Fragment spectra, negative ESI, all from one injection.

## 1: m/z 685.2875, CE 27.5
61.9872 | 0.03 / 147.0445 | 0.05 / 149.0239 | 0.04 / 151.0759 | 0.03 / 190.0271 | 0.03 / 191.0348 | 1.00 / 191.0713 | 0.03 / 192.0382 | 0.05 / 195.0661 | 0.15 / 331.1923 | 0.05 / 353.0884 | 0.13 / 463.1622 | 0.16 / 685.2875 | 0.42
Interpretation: Ion formula probably C37H41N4O9-.
Assigned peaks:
  149.0239 C8H5O3-
  191.0348 C10H7O4-
  195.0661 C10H11O4-
  331.1923 C20H27O4-
  353.0884 C16H17O9-
  463.1622 C24H23N4O6-
  685.2875 C37H41N4O9- (precursor)

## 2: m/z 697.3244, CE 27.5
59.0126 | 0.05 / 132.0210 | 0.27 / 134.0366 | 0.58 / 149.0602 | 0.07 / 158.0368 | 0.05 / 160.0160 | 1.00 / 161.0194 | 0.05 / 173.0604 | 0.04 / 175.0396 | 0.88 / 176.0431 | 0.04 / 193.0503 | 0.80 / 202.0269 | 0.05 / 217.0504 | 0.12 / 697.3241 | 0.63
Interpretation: Ion formula probably C39H45N4O8-.
Assigned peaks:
  134.0366 C6H4N3O-
  173.0604 C11H9O2-
  175.0396 C10H7O3-
  193.0503 C10H9O4-
  217.0504 C12H9O4-
  697.3241 C39H45N4O8- (precursor)

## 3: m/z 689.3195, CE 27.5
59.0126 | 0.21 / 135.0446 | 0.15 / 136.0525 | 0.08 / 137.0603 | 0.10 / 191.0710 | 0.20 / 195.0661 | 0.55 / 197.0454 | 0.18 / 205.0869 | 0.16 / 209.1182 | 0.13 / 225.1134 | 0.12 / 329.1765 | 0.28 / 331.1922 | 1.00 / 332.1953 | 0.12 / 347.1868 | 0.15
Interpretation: Ion formula probably C36H49O13-.
Assigned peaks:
  135.0446 C8H7O2-
  137.0603 C8H9O2-
  191.0710 C11H11O3-
  195.0661 C10H11O4-
  197.0454 C9H9O5-
  205.0869 C12H13O3-
  209.1182 C12H17O3-
  225.1134 C12H17O4-
  329.1765 C20H25O4-
  331.1922 C20H27O4-
  347.1868 C20H27O5-

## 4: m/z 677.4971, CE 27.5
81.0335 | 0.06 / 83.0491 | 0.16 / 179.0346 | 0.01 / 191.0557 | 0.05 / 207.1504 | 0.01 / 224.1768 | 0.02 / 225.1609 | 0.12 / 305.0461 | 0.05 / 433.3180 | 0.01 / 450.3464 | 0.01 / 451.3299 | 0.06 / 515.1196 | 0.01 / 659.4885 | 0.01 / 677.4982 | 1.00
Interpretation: Ion formula probably C36H65N6O6-.
Assigned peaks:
  81.0335 C3H3N3-•
  179.0346 C9H7O4-
  191.0557 C7H11O6-
  207.1504 C12H19N2O-
  224.1768 C12H22N3O-
  225.1609 C12H21N2O2-
  433.3180 C24H41N4O3-
  450.3464 C24H44N5O3-
  451.3299 C24H43N4O4-
  659.4885 C36H63N6O5- (H2O lost)
  677.4982 C36H65N6O6- (precursor)

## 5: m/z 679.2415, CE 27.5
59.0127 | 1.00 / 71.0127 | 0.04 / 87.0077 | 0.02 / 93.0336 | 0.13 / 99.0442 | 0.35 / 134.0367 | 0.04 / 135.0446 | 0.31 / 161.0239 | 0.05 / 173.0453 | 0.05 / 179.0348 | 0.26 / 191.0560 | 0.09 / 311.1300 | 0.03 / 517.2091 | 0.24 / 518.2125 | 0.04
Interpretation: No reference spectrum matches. Tentative formulas, best first: C37H35N4O9- 0.08.

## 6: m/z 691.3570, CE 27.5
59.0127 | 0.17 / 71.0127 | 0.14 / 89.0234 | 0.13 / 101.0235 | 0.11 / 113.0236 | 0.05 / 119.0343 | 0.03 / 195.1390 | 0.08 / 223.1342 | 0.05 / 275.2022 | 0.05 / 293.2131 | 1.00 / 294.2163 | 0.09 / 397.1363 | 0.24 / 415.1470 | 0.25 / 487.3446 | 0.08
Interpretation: Ion formula probably C33H55O15-.
Assigned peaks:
  195.1390 C12H19O2-
  223.1342 C13H19O3-
  275.2022 C18H27O2-
  293.2131 C18H29O3-
  397.1363 C15H25O12-
  415.1470 C15H27O13-
  487.3446 C30H47O5-

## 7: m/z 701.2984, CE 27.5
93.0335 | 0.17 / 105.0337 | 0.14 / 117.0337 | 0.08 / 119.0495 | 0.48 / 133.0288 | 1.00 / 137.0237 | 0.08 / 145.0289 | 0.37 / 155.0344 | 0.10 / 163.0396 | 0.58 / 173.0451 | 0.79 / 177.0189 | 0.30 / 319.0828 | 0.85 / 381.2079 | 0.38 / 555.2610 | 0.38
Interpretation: Ion formula probably C41H41N4O7-.
Assigned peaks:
  93.0335 C4H3N3-•
  105.0337 C5H3N3-•
  119.0495 C6H5N3-•
  163.0396 C9H7O3-
  173.0451 C7H9O5-
  177.0189 C9H5O4-
  319.0828 C16H15O7-
  381.2079 C24H29O4-
  555.2610 C32H35N4O5-

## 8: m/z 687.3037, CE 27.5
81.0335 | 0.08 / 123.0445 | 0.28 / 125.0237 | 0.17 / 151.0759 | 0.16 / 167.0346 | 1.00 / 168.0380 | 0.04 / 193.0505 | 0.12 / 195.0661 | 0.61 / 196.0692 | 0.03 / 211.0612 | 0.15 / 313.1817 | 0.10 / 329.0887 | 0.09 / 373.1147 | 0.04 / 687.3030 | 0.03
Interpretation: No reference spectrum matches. Tentative formulas, best first: C37H43N4O9- 0.15.

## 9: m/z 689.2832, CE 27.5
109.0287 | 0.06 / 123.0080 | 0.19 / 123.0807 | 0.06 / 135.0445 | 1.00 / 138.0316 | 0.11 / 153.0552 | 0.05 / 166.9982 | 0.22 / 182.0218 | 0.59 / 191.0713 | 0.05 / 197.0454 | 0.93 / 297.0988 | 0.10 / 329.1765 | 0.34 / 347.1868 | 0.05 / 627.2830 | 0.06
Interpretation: Ion formula probably C35H45O14-.
Assigned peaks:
  135.0445 C8H7O2-
  138.0316 C7H6O3-•
  153.0552 C8H9O3-
  182.0218 C8H6O5-•
  191.0713 C11H11O3-
  197.0454 C9H9O5-
  297.0988 C14H17O7-
  329.1765 C20H25O4-
  347.1868 C20H27O5-
  627.2830 C34H43O11- (CH2O3 lost)

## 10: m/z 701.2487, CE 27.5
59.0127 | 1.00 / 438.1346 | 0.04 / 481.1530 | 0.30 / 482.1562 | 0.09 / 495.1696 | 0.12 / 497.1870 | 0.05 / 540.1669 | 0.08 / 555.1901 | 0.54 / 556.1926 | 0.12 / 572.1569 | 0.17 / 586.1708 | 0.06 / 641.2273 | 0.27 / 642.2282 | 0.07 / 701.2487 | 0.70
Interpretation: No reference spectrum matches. No confident formula. Mass differences fit C2H4O2 to 641.2273, C6H10O4 to 555.1901.

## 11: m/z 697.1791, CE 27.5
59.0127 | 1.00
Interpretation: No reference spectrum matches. Tentative formulas, best first: C35H29N4O12- 0.09.

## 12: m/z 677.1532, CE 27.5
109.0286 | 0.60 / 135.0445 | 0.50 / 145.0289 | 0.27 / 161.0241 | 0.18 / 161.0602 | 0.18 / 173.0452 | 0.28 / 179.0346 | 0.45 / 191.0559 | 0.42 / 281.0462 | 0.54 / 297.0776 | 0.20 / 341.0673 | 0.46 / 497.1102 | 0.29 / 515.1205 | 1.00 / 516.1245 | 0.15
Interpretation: Likely formula C34H30O15 ([M-H]-, ion C34H29O15-).
Assigned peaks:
  135.0445 C8H7O2-
  145.0289 C9H5O2-
  161.0241 C9H5O3-
  161.0602 C10H9O2-
  173.0452 C7H9O5-
  179.0346 C9H7O4-
  191.0559 C7H11O6-
  281.0462 C16H9O5-
  297.0776 C17H13O5-
  341.0673 C18H13O7-
  497.1102 C25H21O11-
  515.1205 C25H23O12-

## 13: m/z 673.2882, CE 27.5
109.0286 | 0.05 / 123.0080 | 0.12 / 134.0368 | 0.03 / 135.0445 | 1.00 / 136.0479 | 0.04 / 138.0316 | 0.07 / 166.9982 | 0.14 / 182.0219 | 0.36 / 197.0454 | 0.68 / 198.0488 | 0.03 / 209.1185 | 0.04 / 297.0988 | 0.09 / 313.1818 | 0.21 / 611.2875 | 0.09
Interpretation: Ion formula probably C35H45O13-.
Assigned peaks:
  135.0445 C8H7O2-
  182.0219 C8H6O5-•
  197.0454 C9H9O5-
  209.1185 C12H17O3-
  297.0988 C14H17O7-
  313.1818 C20H25O3-
  611.2875 C34H43O10- (CH2O3 lost)
Possible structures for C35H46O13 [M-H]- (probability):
  COc1cc(C(=O)OC2C(OCC3(C)CCCC4(C)C5=C(CCC34)C(O)C3=C(C)C(=O)OC3C5)OC(CO)C(O)C2O)cc(OC)c1O (0.15)
  something else (0.85)

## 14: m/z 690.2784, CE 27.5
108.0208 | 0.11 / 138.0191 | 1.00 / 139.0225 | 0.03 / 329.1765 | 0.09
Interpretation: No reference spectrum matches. Tentative formulas, best first: C35H40N5O10- 0.08. Small ions: 108.0208 C4H2N3O-.

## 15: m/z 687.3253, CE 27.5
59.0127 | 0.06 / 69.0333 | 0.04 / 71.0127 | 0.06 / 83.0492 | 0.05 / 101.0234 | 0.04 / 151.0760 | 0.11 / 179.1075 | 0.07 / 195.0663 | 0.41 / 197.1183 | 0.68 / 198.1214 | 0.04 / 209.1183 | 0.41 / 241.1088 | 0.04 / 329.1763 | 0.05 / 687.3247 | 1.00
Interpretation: Likely formula C33H52O15 ([M-H]-, ion C33H51O15-).
Assigned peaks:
  151.0760 C9H11O2-
  179.1075 C11H15O2-
  195.0663 C10H11O4-
  197.1183 C11H17O3-
  209.1183 C12H17O3-
  241.1088 C12H17O5-
  329.1763 C20H25O4-
  687.3247 C33H51O15- (precursor)

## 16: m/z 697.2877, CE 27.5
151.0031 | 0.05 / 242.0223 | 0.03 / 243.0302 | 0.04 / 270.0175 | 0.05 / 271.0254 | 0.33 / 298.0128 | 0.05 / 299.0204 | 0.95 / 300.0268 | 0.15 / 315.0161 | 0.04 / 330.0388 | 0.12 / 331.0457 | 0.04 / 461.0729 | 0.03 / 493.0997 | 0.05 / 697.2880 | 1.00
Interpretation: Ion formula probably C37H45O13-.
Assigned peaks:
  330.0388 C16H10O8-•
  493.0997 C22H21O13-
  697.2880 C37H45O13- (precursor)

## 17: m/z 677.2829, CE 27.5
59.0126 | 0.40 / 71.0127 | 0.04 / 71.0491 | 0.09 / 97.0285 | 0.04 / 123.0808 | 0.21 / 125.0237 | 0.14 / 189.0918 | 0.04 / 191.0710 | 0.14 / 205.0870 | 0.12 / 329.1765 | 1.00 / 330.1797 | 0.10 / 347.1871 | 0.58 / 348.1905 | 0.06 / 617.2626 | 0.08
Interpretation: Ion formula probably C34H45O14-.
Assigned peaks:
  191.0710 C11H11O3-
  205.0870 C12H13O3-
  329.1765 C20H25O4-
  347.1871 C20H27O5-
  617.2626 C32H41O12- (C2H4O2 lost)

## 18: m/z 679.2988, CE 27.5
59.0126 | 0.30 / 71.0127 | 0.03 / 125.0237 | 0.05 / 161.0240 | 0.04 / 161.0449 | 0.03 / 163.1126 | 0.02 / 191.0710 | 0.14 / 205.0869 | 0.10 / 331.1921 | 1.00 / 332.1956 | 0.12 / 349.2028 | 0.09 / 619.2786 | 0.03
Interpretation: Likely formula C34H48O14 ([M-H]-, ion C34H47O14-).
Assigned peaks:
  191.0710 C11H11O3-
  205.0869 C12H13O3-
  331.1921 C20H27O4-
  349.2028 C20H29O5-

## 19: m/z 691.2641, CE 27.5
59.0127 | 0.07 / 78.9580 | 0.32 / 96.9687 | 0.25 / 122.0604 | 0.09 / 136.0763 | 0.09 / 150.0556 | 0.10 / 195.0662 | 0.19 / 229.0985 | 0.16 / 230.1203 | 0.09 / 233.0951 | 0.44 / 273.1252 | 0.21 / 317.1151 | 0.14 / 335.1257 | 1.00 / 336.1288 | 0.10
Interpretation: Ion formula probably C35H39N4O11-.
Assigned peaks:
  136.0763 C8H10NO-
  150.0556 C8H8NO2-
  195.0662 C10H11O4-
  229.0985 C13H13N2O2-
  273.1252 C15H17N2O3-
  317.1151 C16H17N2O5-
  335.1257 C16H19N2O6-

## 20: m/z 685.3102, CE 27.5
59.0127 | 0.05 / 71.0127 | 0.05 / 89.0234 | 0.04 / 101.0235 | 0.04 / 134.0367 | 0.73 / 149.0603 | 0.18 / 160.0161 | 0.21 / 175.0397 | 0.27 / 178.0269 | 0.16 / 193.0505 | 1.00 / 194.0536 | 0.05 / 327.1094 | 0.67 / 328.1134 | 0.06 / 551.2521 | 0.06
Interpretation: Ion formula probably C33H49O15-.
Assigned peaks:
  134.0367 C8H6O2-•
  149.0603 C9H9O2-
  175.0397 C10H7O3-
  178.0269 C9H6O4-•
  193.0505 C10H9O4-
  327.1094 C15H19O8-
  551.2521 C28H39O11-

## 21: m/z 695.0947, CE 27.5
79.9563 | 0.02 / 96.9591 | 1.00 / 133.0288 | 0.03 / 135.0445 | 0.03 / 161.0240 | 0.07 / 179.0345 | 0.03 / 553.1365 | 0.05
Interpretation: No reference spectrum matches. No confident formula.

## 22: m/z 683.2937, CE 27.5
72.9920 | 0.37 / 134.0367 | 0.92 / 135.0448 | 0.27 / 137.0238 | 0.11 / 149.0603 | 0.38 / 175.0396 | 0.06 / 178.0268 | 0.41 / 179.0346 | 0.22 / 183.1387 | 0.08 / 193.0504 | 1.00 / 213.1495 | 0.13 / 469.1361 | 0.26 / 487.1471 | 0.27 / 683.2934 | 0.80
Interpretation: Ion formula probably C33H47O15-.
Assigned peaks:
  134.0367 C8H6O2-•
  135.0448 C8H7O2-
  137.0238 C7H5O3-
  149.0603 C9H9O2-
  175.0396 C10H7O3-
  178.0268 C9H6O4-•
  179.0346 C9H7O4-
  183.1387 C11H19O2-
  193.0504 C10H9O4-
  213.1495 C12H21O3-
  469.1361 C21H25O12-
  487.1471 C21H27O13-
  683.2934 C33H47O15- (precursor)

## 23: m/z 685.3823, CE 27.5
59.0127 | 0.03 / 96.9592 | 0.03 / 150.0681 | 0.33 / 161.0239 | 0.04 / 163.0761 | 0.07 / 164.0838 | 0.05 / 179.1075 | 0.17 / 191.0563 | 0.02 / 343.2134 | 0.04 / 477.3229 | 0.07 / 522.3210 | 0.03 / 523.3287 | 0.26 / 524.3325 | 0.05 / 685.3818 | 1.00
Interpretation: Ion formula probably C35H57O13-.
Assigned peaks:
  150.0681 C9H10O2-•
  161.0239 C9H5O3-
  163.0761 C10H11O2-
  164.0838 C10H12O2-•
  179.1075 C11H15O2-
  191.0563 C7H11O6-
  343.2134 C18H31O6-
  477.3229 C28H45O6-
  523.3287 C29H47O8-
  685.3818 C35H57O13- (precursor)

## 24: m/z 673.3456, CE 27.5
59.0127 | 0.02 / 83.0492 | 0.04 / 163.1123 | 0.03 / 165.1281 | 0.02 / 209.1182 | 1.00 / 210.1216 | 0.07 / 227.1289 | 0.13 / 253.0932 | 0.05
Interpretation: Likely the lipid MGDG 24:4;O4 (C33H54O14, [M-H]-).
Assigned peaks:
  209.1182 C12H17O3-
  227.1289 C12H19O4-
  253.0932 C9H17O8-

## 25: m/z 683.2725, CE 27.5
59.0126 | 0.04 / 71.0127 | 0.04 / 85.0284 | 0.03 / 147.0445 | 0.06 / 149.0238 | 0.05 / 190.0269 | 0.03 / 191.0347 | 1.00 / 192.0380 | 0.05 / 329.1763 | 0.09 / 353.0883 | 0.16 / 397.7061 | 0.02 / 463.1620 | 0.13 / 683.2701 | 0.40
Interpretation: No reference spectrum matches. Tentative formulas, best first: C37H39N4O9- 0.09.

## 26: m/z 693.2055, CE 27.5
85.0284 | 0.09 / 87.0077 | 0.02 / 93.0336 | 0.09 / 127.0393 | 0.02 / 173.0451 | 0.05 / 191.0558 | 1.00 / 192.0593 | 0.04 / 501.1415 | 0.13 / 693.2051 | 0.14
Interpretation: Ion formula probably C32H37O17-.
Assigned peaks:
  173.0451 C7H9O5-
  191.0558 C7H11O6-
  501.1415 C25H25O11-
  693.2051 C32H37O17- (precursor)

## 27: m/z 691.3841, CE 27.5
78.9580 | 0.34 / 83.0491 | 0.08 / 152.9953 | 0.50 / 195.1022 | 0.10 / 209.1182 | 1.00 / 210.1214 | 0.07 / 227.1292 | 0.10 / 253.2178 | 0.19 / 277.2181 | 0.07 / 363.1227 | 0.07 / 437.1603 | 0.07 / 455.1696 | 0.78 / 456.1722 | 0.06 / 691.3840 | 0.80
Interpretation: Ion formula probably C34H60O12P-.
Assigned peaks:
  152.9953 C3H6O5P-
  195.1022 C11H15O3-
  209.1182 C12H17O3-
  227.1292 C12H19O4-
  253.2178 C16H29O2-
  277.2181 C18H29O2-
  363.1227 C15H24O8P-
  437.1603 C18H30O10P-
  455.1696 C18H32O11P-
  691.3840 C34H60O12P- (precursor)

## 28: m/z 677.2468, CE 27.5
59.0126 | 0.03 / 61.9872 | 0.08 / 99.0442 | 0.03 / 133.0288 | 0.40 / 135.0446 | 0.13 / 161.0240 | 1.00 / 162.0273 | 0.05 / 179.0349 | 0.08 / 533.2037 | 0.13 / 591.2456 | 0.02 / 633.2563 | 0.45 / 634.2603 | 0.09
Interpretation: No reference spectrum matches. Tentative formulas, best first: C34H37N4O11- 0.10.

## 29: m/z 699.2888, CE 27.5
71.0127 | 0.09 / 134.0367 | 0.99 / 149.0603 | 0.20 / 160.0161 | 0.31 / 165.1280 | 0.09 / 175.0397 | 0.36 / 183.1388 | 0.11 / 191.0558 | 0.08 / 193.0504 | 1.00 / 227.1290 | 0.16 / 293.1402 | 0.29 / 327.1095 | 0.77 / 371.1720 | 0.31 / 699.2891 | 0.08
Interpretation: Ion formula probably C33H47O16-.
Assigned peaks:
  134.0367 C8H6O2-•
  149.0603 C9H9O2-
  165.1280 C11H17O-
  175.0397 C10H7O3-
  183.1388 C11H19O2-
  191.0558 C7H11O6-
  193.0504 C10H9O4-
  227.1290 C12H19O4-
  293.1402 C16H21O5-
  327.1095 C15H19O8-
  371.1720 C18H27O8-
  699.2891 C33H47O16- (precursor)

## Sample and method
Study organism: Solidago canadensis
MS platform: Q Exactive
Project: Reference metabolome of Solidago canadensis, several tissues, redundant spectra removed
